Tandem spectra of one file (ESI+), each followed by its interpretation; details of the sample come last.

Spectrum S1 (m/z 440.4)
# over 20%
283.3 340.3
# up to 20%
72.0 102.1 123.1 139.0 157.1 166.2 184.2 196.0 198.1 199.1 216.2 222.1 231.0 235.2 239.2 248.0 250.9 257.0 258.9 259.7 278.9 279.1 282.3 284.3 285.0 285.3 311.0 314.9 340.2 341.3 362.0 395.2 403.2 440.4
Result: Ion C27H54NO3+, likely [M+H]+ of C27H53NO3; structure open. A better scan would help confirm this. Confidence 0.89. Elutes at 359 s.
Possible structures for C27H53NO3 [M+H]+ (probability): 16% CCCCCCCCCCCCCCCC(=O)OCCN1C(C)(C)CC(O)CC1(C)C (in silico); 84% something else

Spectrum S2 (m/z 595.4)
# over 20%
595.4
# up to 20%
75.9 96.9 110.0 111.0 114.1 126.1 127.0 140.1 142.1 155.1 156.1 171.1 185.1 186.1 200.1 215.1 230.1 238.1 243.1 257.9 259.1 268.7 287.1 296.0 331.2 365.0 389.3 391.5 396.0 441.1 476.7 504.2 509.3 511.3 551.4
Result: Tentative composition C33H55O9+. A better scan would help confirm this. Elutes at 370 s.

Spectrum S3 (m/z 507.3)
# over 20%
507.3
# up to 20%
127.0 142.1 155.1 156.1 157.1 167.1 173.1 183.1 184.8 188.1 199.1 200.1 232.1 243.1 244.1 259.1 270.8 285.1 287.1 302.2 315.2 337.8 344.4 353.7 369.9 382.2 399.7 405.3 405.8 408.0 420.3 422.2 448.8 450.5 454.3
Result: Tentative composition C29H47O7+. A better scan would help confirm this. Elutes at 373 s.

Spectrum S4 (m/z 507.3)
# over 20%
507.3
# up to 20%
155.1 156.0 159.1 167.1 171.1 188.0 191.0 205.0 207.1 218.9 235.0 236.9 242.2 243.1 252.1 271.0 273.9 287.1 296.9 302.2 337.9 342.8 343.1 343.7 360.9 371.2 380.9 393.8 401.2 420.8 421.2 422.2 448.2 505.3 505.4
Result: Tentative composition C29H47O7+. A better scan would help confirm this. Elutes at 375 s.

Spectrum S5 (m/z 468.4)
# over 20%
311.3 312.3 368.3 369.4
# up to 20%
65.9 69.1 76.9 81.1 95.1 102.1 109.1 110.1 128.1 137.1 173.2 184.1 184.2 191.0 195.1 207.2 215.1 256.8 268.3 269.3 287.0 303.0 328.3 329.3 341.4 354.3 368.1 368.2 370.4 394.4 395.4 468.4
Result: Likely CCCCCCCCCCCCCCCCCC(=O)OCCN1C(C)(C)CC(O)CC1(C)C or a close isomer (C29H57NO3, [M+H]+). A better scan would help confirm this. Confidence 0.71. Elutes at 383 s.
Possible structures for C29H57NO3 [M+H]+ (probability): 71% CCCCCCCCCCCCCCCCCC(=O)OCCN1C(C)(C)CC(O)CC1(C)C; 29% something else

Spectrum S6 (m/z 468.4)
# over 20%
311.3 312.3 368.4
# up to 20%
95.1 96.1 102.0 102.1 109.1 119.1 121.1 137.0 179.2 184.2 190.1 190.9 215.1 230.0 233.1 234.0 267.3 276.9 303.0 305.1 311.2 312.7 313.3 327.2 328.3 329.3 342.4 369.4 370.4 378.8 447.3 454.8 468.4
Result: Assigned ions: 368.4 C23H46NO2+, 311.3 C20H39O2+, 109.1 C8H13+, 102.1 C5H12NO+. Tentative composition C29H58NO3+. Confidence 0.59. Elutes at 385 s.

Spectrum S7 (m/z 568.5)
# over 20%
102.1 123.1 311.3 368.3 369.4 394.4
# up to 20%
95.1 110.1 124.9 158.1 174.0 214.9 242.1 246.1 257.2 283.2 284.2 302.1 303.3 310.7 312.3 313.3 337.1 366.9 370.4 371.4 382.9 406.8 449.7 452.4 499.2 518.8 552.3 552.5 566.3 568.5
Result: Tentative composition C33H62NO6+. A better scan would help confirm this. Elutes at 391 s.

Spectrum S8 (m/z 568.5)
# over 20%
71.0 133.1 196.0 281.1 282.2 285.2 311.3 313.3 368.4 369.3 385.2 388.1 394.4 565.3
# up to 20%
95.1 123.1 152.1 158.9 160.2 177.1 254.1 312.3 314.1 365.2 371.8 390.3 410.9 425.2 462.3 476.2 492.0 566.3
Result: Tentative composition C33H62NO6+. A better scan would help confirm this. Elutes at 393 s.

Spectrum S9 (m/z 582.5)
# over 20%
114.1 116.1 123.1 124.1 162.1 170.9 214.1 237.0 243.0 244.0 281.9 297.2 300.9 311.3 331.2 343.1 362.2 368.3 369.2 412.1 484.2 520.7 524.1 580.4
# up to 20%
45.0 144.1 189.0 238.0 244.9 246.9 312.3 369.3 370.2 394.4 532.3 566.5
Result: Tentative composition C34H64NO6+. A better scan would help confirm this. Elutes at 409 s.

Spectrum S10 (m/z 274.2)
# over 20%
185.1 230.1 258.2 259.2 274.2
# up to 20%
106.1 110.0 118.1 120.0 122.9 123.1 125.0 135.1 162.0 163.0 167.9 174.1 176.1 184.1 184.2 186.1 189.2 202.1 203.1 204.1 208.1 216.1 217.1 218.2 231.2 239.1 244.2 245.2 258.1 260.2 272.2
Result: The ion is C18H28NO+. A better scan would help confirm this. Elutes at 424 s.

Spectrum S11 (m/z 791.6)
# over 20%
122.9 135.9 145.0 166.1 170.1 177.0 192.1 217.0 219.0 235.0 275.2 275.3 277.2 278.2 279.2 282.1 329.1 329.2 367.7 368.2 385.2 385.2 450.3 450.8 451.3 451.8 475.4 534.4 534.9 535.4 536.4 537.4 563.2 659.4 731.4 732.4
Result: Fragment formulas: 537.4 C28H58O7P+, 536.4 C27H55NO7P+, 534.4 C28H57NO6P+, 450.3 C22H45NO6P+, 217.0 C7H6O6P+, 177.0 C9H5O4+. A weak lead: PS O-36:2, C42H80NO9P, [M+NH4]+. Confidence 0.58. Elutes at 430 s.

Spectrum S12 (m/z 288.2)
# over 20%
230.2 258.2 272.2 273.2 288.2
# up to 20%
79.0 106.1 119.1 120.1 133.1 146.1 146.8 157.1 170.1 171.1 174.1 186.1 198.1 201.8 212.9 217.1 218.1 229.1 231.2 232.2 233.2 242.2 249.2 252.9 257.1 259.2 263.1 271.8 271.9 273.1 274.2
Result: Peaks explained: 274.2 C18H28NO+, 272.2 C18H26NO+, 230.2 C15H20NO+, 120.1 C8H10N+. Tentative composition C19H30NO+. Confidence 0.79. Elutes at 439 s.

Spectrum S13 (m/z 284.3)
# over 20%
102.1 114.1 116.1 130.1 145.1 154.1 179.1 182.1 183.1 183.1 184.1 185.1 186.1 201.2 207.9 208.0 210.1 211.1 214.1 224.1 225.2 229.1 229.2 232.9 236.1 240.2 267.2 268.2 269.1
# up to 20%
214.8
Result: Main product ions: 130.1 C7H16NO+, 116.1 C6H14NO+, 114.1 C7H16N+. Tentative composition C18H38NO+. Elutes at 452 s.

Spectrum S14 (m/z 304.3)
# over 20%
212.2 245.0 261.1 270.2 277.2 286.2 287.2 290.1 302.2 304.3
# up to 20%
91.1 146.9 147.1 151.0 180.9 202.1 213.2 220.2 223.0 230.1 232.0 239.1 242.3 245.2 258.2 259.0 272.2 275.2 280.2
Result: Tentative composition C21H38N+. Elutes at 452 s.

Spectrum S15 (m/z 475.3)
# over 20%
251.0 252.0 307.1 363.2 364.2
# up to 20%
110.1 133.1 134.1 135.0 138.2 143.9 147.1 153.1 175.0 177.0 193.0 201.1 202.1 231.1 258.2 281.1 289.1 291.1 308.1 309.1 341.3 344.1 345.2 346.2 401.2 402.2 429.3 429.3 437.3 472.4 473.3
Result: Fragments: 401.2 C24H34O3P+, 341.3 C25H41+, 307.1 C16H20O4P+, 201.1 C14H17O+, 177.0 C6H10O4P+. Tentative composition C28H44O4P+. Confidence 0.58. Elutes at 455 s.
Possible structures for C28H43O4P [M+H]+ (probability): 24% CC(C)(C)CC(C)(C)c1ccc(OP(=O)(O)Oc2ccc(C(C)(C)CC(C)(C)C)cc2)cc1; 12% bis(4-tert-butylphenyl) 2-ethylhexyl phosphate, CCCCC(CC)COP(=O)(Oc1ccc(C(C)(C)C)cc1)Oc1ccc(C(C)(C)C)cc1; 6% bis(2,4-ditert-butylphenyl) hydrogen phosphate, CC(C)(C)c1ccc(OP(=O)(O)Oc2ccc(C(C)(C)C)cc2C(C)(C)C)c(C(C)(C)C)c1; 58% something else

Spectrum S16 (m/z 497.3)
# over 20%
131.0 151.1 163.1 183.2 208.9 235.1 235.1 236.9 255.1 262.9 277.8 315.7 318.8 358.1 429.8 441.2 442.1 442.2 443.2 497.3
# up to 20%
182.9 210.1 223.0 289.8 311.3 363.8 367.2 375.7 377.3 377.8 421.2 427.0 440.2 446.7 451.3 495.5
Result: Tentative composition C28H43NaO4P+. Another ion of the same compound would help confirm this. Elutes at 456 s.

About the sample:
Instrument: maXis
This injection: run type: standard; extract: methanol; dose: 10 µM
Project: NIH Pharmacologically Active Library
